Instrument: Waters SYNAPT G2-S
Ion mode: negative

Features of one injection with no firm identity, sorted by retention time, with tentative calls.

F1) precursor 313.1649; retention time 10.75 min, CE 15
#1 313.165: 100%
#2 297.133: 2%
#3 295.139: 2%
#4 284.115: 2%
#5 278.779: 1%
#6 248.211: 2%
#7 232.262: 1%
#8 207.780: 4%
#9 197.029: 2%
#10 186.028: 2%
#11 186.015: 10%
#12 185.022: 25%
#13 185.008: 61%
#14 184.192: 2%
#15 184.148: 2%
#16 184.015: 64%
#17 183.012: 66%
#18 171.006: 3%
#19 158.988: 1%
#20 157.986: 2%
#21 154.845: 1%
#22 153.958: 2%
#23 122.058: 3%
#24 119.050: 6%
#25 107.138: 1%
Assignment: Best ion formula, uncertain: C17H27O3S-. What was isolated is the M+2 isotope of that ion.

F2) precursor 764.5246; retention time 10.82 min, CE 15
#1 764.525: 100% [C43H75NO8P- precursor]
#2 721.487: 7%
#3 717.572: 3%
#4 688.297: 7%
#5 642.977: 2%
#6 624.632: 5%
#7 537.064: 2%
#8 480.313: 8%
#9 461.204: 3%
#10 433.242: 3%
#11 325.052: 4%
#12 304.239: 3%
#13 303.232: 43%
#14 302.220: 13%
#15 301.801: 3%
#16 301.217: 33% [C20H29O2-]
#17 285.222: 4% [C20H29O-]
#18 284.262: 3%
#19 283.265: 24% [C18H35O2-]
#20 279.230: 11%
#21 277.215: 3%
#22 267.893: 3%
#23 258.228: 3%
#24 257.229: 18% [C19H29-]
#25 256.236: 5%
#26 255.233: 58% [C16H31O2-]
#27 253.218: 5% [C16H29O2-]
#28 228.246: 2%
#29 224.068: 3%
#30 218.142: 2%
#31 196.040: 5%
#32 176.996: 5% [C5H6O5P-]
#33 169.044: 3%
#34 138.978: 3%
#35 133.102: 3% [C10H13-]
#36 117.071: 2% [C9H9-]
Assignment: Likely formula C43H76NO8P ([M-H]-, ion C43H75NO8P-). Confidence 0.96.

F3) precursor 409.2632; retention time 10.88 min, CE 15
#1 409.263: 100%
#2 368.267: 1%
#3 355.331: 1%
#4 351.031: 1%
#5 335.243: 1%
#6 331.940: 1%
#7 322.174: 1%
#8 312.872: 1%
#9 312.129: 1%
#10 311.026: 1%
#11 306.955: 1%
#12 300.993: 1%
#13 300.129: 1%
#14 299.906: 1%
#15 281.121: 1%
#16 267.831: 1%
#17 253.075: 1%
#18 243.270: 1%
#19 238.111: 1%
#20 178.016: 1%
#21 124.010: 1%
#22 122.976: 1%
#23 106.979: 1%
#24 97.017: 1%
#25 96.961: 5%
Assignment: Best ion formula, uncertain: C20H41O6S-.
